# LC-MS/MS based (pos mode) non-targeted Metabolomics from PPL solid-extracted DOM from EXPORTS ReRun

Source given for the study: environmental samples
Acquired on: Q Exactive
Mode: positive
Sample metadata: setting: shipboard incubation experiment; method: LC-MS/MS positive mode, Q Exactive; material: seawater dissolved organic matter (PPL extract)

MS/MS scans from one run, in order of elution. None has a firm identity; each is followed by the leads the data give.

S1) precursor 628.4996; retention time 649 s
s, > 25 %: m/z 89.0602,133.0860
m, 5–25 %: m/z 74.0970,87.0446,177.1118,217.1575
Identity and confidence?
[M+NH4]+ of C32H66O10; a weak lead is CCCCCCCCCCCCCCOCCOCCOCCOCCOCCOCCOCCOCCOCCO or something close to it. Class: Organooxygen compounds.
Ranked candidates for C32H66O10 [M+NH4]+: CCCCCCCCCCCCCCOCCOCCOCCOCCOCCOCCOCCOCCOCCO 0.64; other 0.36
Peak formulas, by exact mass: m/z 87.0446 C4H7O2+; m/z 89.0602 C4H9O2+; m/z 133.0860 C6H13O3+; m/z 177.1118 C8H17O4+

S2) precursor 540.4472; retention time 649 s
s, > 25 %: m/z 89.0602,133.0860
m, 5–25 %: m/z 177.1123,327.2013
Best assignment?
[M+NH4]+ of C28H58O8; a weak lead is CCCCCCCCCCCCCCOCCOCCOCCOCCOCCOCCOCCO or something close to it. Class: Organooxygen compounds.
Ranked candidates for C28H58O8 [M+NH4]+: CCCCCCCCCCCCCCOCCOCCOCCOCCOCCOCCOCCO 0.60; other 0.40
Peak formulas, by exact mass: m/z 327.2013 C14H31O8+

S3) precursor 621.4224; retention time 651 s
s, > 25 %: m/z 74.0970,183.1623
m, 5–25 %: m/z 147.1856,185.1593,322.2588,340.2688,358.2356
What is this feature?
By mass alone: 74.0970 C4H12N+. Tentative formulas, best first: C33H57N4O7+ (score 0.08, explains 69%). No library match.

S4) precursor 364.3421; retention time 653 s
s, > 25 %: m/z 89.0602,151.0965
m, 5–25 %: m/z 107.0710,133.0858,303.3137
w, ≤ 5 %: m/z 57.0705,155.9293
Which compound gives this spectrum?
[M+NH4]+ of C20H42O4; a weak lead is 2-[2-(2-tetradecoxyethoxy)ethoxy]ethanol, CCCCCCCCCCCCCCOCCOCCOCCO or something close to it.
Ranked candidates for C20H42O4 [M+NH4]+: 2-[2-(2-tetradecoxyethoxy)ethoxy]ethanol, CCCCCCCCCCCCCCOCCOCCOCCO 0.59; other 0.41
Peak formulas, by exact mass: m/z 57.0705 C4H9+; m/z 107.0710 C4H11O3+; m/z 151.0965 C6H15O4+

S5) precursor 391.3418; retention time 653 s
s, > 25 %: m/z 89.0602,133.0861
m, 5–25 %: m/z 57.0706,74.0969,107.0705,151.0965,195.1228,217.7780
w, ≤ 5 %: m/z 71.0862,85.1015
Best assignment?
Likely 2-[2-[2-(2-tetradecoxyethoxy)ethoxy]ethoxy]ethanol, CCCCCCCCCCCCCCOCCOCCOCCOCCO or a close isomer (C22H46O5, [M+H]+).
Ranked candidates for C22H46O5 [M+H]+: 2-[2-[2-(2-tetradecoxyethoxy)ethoxy]ethoxy]ethanol, CCCCCCCCCCCCCCOCCOCCOCCOCCO 0.71; other 0.29
Peak formulas, by exact mass: m/z 57.0706 C4H9+; m/z 71.0862 C5H11+; m/z 85.1015 C6H13+; m/z 107.0705 C4H11O3+; m/z 151.0965 C6H15O4+; m/z 195.1228 C8H19O5+

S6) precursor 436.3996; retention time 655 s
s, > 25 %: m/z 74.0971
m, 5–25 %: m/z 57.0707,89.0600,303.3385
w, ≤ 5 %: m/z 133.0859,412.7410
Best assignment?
Ion formula probably C24H54NO5+.
Peak formulas, by exact mass: m/z 57.0707 C4H9+

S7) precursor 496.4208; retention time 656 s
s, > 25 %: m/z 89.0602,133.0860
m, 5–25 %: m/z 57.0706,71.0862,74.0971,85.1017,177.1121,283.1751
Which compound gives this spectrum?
[M+NH4]+ of C26H54O7; a weak lead is 3,6,9,12,15,18-Hexaoxadotriacontan-1-ol, CCCCCCCCCCCCCCOCCOCCOCCOCCOCCOCCO or something close to it.
Ranked candidates for C26H54O7 [M+NH4]+: 3,6,9,12,15,18-Hexaoxadotriacontan-1-ol, CCCCCCCCCCCCCCOCCOCCOCCOCCOCCOCCO 0.58; other 0.42
Peak formulas, by exact mass: m/z 57.0706 C4H9+; m/z 71.0862 C5H11+; m/z 85.1017 C6H13+; m/z 283.1751 C12H27O7+

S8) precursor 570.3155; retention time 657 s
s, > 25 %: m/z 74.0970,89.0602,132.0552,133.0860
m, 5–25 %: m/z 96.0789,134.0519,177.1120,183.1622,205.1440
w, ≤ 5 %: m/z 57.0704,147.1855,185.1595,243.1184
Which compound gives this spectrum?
By mass alone: 133.0860 C6H13O3+, 89.0602 C4H9O2+, 74.0970 C4H12N+. Commonly read as 133.0860 (polyethylene glycol unit), 89.0602 (polyethylene glycol unit), though other structures fit. No formula scored well. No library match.

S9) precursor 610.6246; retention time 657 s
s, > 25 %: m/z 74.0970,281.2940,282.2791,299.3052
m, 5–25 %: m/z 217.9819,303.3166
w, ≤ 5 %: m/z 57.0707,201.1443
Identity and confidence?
By mass alone: 74.0970 C4H12N+. Tentative formulas, best first: C38H80N3O2+ (score 0.32, explains 38%). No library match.

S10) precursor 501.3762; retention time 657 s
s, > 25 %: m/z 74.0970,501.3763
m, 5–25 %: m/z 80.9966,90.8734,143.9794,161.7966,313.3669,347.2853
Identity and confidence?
Ion formula C26H54NaO7+; adduct and structure open. Another ion of the same compound would help confirm this.

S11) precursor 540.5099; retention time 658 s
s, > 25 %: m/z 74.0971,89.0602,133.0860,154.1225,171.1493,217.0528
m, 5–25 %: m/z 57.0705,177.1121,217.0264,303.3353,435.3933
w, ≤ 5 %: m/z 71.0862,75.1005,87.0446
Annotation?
By mass alone: 171.1493 C9H19N2O+, 133.0860 C6H13O3+, 89.0602 C4H9O2+. Commonly read as 133.0860 (polyethylene glycol unit), 89.0602 (polyethylene glycol unit), though other structures fit. No formula scored well. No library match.

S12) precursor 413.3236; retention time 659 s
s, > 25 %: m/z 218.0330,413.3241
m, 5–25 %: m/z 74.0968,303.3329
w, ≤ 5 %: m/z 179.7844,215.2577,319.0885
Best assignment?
Ion formula C22H46NaO5+; adduct and structure open. Another ion of the same compound would help confirm this.

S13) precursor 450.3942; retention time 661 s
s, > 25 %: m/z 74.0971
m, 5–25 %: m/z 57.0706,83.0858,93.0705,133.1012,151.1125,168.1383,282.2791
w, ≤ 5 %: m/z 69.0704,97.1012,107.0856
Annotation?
Ion formula probably C28H52NO3+.
Peak formulas, by exact mass: m/z 57.0706 C4H9+; m/z 69.0704 C5H9+; m/z 74.0971 C4H12N+; m/z 83.0858 C6H11+; m/z 93.0705 C7H9+; m/z 97.1012 C7H13+; m/z 107.0856 C8H11+; m/z 133.1012 C10H13+; m/z 151.1125 C10H15O+; m/z 168.1383 C10H18NO+; m/z 282.2791 C18H36NO+

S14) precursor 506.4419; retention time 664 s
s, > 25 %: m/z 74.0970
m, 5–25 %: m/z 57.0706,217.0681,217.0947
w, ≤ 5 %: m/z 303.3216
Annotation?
By mass alone: 74.0970 C4H12N+. Tentative formulas, best first: C28H60NO6+ (score 0.58, explains 54%). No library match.

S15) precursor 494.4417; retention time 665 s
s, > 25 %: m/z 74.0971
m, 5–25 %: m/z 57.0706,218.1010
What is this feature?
Ion formula probably C27H60NO6+. This spectrum alone may not be enough to confirm it.
Peak formulas, by exact mass: m/z 57.0706 C4H9+

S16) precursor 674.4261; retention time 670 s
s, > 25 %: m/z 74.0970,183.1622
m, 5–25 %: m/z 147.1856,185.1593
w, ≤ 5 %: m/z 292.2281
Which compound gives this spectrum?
Tentative formulas, best first: C38H60NO9+ (score 0.64, explains 67%). If right, neutral C38H59NO9, [M+H]+. If C38H60NO9+: fragments: 292.2281 C18H30NO2+, 74.0970 C4H12N+. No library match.

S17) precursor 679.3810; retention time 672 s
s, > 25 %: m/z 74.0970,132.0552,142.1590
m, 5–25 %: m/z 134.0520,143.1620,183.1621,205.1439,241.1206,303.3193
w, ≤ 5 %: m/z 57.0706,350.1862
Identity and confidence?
By mass alone: 142.1590 C9H20N+, 74.0970 C4H12N+. No formula scored well. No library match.

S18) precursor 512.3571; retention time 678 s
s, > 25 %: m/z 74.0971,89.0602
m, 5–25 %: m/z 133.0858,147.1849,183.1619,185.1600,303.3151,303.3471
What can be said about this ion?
By mass alone: 133.0858 C6H13O3+, 89.0602 C4H9O2+, 74.0971 C4H12N+. Commonly read as 133.0858 (polyethylene glycol unit), 89.0602 (polyethylene glycol unit), though other structures fit. Tentative formulas, best first: C28H50NO7+ (score 0.24, explains 59%). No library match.

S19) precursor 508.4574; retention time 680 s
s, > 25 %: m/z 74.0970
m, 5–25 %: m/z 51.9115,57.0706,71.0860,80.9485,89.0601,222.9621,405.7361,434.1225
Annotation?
By mass alone: 89.0601 C4H9O2+, 74.0970 C4H12N+, 71.0860 C5H11+. No formula scored well. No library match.

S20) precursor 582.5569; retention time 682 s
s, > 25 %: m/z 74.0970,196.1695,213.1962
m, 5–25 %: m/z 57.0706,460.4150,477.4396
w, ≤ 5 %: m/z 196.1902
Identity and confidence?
By mass alone: 74.0970 C4H12N+. Tentative formulas, best first: C35H72N3O3+ (score 0.25, explains 62%). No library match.

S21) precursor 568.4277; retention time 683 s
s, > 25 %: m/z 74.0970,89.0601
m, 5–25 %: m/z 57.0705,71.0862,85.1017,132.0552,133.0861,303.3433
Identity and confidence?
By mass alone: 133.0861 C6H13O3+, 89.0601 C4H9O2+, 85.1017 C6H13+, 74.0970 C4H12N+. Commonly read as 89.0601 (polyethylene glycol unit), though other structures fit. No formula scored well. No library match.

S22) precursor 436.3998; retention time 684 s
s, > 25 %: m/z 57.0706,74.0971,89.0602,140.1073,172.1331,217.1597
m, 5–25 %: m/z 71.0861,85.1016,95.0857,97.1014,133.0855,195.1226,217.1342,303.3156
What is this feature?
Ion formula probably C24H54NO5+.
Peak formulas, by exact mass: m/z 57.0706 C4H9+; m/z 71.0861 C5H11+; m/z 85.1016 C6H13+; m/z 95.0857 C7H11+; m/z 97.1014 C7H13+; m/z 172.1331 C9H18NO2+; m/z 195.1226 C8H19O5+

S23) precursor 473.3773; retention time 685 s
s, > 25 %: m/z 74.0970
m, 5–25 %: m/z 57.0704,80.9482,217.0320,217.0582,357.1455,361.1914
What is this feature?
By mass alone: 74.0970 C4H12N+, 57.0704 C4H9+. Tentative formulas, best first: C26H53N2O3S+ (score 0.23, explains 52%). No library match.

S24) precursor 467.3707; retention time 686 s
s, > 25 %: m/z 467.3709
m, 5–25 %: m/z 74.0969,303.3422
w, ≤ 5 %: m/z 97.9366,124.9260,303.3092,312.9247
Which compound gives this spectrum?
Ion formula C26H52NaO5+; adduct and structure open. Another ion of the same compound would help confirm this.

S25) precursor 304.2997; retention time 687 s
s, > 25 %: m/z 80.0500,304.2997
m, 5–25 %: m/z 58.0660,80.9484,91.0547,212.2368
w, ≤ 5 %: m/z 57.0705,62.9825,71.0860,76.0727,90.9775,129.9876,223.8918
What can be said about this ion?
Likely Benzododecinium, CCCCCCCCCCCC[N+](C)(C)Cc1ccccc1 or a close isomer (C21H38N, [M]+).
Ranked candidates for C21H38N [M]+: Benzododecinium, CCCCCCCCCCCC[N+](C)(C)Cc1ccccc1 0.71; Cetylpyridinium, CCCCCCCCCCCCCCCC[n+]1ccccc1 0.06; other 0.23
Peak formulas, by exact mass: m/z 57.0705 C4H9+; m/z 58.0660 C3H8N+; m/z 71.0860 C5H11+; m/z 80.0500 C5H6N+; m/z 91.0547 C7H7+; m/z 212.2368 C14H30N+; m/z 304.2997 C21H38N+ (precursor)

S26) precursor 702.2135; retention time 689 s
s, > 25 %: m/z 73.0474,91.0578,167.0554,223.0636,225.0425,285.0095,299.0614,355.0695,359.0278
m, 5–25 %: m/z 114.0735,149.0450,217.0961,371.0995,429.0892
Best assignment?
Likely siloxane background ion.

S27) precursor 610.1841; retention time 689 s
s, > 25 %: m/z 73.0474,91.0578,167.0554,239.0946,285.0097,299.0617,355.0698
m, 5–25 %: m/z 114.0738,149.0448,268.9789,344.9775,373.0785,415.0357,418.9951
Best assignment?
Likely siloxane background ion.

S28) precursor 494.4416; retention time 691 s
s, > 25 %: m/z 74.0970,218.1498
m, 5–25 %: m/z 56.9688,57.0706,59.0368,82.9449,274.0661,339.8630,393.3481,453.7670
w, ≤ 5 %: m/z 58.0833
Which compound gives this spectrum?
Ion formula probably C27H60NO6+. Another ion of the same compound would help confirm this.
Peak formulas, by exact mass: m/z 57.0706 C4H9+; m/z 74.0970 C4H12N+

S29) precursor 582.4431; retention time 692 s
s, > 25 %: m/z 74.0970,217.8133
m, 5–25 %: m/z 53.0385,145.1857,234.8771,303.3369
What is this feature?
By mass alone: 74.0970 C4H12N+, 53.0385 C4H5+. No formula scored well. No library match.
